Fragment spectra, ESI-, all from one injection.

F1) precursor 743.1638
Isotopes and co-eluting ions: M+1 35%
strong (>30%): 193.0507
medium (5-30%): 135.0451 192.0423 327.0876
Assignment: Ranked ion formulas (unconfirmed): C38H31O16-, score 0.63. Top candidate: [M-H]- of C38H32O16. Assuming C38H31O16-: assigned ions: 327.0876 C18H15O6-, 193.0507 C10H9O4-, 135.0451 C8H7O2-. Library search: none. RT 4.2 min. Collision energy 30.

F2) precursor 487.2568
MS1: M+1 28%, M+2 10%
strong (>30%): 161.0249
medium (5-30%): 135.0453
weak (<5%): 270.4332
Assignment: Ion formula probably C24H39O10-. This ion alone may not settle the call. RT 4.2 min. Collision energy 30.
Peak assignments: 135.0453 C8H7O2- | 161.0249 C9H5O3-

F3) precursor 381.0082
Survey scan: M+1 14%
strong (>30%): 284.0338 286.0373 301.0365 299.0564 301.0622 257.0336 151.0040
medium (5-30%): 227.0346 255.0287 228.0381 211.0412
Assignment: Ion formula C16H11O9S-; adduct and structure open. The selected precursor is its M+2 isotope peak. RT 4.3 min. Collision energy 30.

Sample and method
Organism: Ipomoea batatas
MS platform: Shimadzu LCMS-9030
Study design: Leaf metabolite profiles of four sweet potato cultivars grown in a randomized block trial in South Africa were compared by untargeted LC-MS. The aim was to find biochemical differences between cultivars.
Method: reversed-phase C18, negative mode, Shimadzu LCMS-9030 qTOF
Material: leaves
Extract: 80% methanol
Strain: Atacama
Data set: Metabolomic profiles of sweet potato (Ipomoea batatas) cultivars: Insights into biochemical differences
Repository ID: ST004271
